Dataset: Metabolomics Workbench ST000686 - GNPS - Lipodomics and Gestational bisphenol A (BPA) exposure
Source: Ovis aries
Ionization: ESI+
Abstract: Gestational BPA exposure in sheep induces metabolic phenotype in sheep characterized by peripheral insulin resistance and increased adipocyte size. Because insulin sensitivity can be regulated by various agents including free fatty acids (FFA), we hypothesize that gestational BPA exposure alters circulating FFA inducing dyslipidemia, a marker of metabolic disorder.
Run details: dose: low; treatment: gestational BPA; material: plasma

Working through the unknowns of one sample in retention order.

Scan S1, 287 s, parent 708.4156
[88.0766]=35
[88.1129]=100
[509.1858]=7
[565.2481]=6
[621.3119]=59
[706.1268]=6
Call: By mass alone: 88.1129 C5H14N+, 88.0766 C4H10NO+. Formula candidates: C34H62NO14+ (score 0.09, explains 86%). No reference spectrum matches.

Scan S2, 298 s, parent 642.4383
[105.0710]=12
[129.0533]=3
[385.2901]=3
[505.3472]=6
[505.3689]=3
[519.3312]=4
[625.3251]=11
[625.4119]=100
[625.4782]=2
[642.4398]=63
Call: Tentative composition C38H60NO7+. Estimated probability 0.51.
Assigned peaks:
m/z 105.0710 C8H9+
m/z 625.4119 C38H57O7+
m/z 642.4398 C38H60NO7+ precursor
Structure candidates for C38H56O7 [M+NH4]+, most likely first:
CCCCCCCCCCCCCCCC(=O)OCC(O)C1OC(c2ccc(C)cc2)OC2COC(c3ccc(C)cc3)OC21 (in silico) 10%
other 90%

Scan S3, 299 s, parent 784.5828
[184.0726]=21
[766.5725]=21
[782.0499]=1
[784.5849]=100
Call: Ion C44H83NO8P+, likely [M+H]+ of C44H82NO8P; structure open. Estimated probability 0.78.
Assigned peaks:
m/z 184.0726 C5H15NO4P+
m/z 766.5725 C44H81NO7P+
m/z 784.5849 C44H83NO8P+ precursor

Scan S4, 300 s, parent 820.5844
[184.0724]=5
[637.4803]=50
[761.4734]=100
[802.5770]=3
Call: Tentative composition C47H83NO8P+.

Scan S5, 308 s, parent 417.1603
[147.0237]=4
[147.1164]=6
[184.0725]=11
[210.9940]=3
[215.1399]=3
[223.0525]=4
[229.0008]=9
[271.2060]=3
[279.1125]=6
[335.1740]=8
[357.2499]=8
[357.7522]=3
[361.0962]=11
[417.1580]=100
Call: Mass differences fit C4H8 to 361.0962. By mass alone: 147.1164 C11H15+. Formula: undetermined. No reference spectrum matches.

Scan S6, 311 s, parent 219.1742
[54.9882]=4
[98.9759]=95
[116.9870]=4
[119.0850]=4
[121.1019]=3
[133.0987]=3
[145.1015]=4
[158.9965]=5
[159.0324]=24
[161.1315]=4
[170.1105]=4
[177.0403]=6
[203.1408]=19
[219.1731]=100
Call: Ion formula C15H23O+; adduct and structure open. A better scan would help confirm this. Much of the strong signal is not assigned to this ion.

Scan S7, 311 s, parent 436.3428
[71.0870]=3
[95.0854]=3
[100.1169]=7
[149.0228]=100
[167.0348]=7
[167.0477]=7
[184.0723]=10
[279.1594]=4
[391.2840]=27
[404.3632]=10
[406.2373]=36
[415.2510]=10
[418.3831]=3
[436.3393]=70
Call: Tentative composition C26H46NO4+. Likely class: Benzene and substituted derivatives. Estimated probability 0.79.
Assigned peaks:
m/z 149.0228 C8H5O3+
m/z 167.0348 C8H7O4+
m/z 184.0723 C9H12O4+•
m/z 279.1594 C16H23O4+
m/z 391.2840 C24H39O4+
m/z 436.3393 C26H46NO4+ precursor
Structure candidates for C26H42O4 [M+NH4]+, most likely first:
2-octadecoxycarbonylbenzoic acid, CCCCCCCCCCCCCCCCCCOC(=O)c1ccccc1C(=O)O 8%
Octyl decyl phthalate, CCCCCCCCCCOC(=O)c1ccccc1C(=O)OCCCCCCCC 4%
other 88%

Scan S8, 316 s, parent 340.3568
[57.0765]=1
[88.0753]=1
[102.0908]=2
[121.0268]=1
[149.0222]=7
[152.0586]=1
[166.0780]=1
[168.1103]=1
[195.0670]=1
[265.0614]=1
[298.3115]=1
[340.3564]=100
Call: Tentative composition C22H46NO+. A better scan would help confirm this.

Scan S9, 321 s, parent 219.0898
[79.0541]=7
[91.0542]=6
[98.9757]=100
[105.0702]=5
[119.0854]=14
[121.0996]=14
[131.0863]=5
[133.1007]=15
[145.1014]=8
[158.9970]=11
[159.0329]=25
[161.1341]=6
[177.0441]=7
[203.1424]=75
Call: Reads as metal adduct ion. A better scan would help confirm this. Estimated probability 0.65.

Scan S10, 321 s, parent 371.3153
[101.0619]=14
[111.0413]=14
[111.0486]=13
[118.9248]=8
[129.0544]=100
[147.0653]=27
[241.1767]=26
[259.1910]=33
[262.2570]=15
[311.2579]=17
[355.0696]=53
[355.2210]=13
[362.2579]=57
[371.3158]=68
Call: Ion formula C22H43O4+; adduct and structure open. A better scan would help confirm this.

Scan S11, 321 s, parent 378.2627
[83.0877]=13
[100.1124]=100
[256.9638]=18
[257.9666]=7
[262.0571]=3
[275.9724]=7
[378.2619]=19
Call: Ion C22H36NO4+, likely [M+H]+ of C22H35NO4; structure open. Likely class: Benzene and substituted derivatives. Estimated probability 0.85.
Assigned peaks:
m/z 100.1124 C6H14N+
m/z 378.2619 C22H36NO4+ precursor

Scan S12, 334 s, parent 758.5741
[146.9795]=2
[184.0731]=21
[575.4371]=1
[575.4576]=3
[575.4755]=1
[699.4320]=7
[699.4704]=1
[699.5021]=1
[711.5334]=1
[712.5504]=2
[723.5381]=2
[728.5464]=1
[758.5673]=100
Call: Ion C42H81NO8P+, likely [M+H]+ of C42H80NO8P; structure open. A better scan would help confirm this. Estimated probability 0.72.
Assigned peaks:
m/z 184.0731 C5H15NO4P+
m/z 575.4576 C35H61NO5+•
m/z 711.5334 C41H76O7P+
m/z 723.5381 C42H76O7P+
m/z 758.5673 C42H81NO8P+ precursor

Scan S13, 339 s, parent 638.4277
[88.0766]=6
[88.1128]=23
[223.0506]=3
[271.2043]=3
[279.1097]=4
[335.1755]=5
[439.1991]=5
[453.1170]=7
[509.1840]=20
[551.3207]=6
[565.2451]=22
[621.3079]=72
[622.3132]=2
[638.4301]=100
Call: By mass alone: 88.1128 C5H14N+, 88.0766 C4H10NO+. Formula: undetermined. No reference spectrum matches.

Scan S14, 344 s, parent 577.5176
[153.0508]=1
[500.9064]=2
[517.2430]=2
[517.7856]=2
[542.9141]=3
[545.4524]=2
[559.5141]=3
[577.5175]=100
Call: Tentative composition C37H69O4+.

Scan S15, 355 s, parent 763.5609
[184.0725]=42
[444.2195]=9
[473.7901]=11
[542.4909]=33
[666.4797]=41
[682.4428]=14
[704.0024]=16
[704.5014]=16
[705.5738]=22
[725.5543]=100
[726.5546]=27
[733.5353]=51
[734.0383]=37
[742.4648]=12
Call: Tentative composition C40H80N2O9P+.
